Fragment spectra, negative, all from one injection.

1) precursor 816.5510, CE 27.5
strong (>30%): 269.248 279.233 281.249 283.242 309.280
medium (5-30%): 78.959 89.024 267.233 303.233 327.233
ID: Formula: undetermined. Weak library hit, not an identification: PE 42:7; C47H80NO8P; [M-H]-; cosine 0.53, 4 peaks.

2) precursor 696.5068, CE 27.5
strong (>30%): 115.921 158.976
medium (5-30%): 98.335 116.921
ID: Likely inorganic or metal-containing ion.

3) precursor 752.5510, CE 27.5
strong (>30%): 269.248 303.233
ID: Tentatively the lipid PE O-38:5 (C43H78NO7P, [M-H]-). The selected precursor is its M+2 isotope peak.
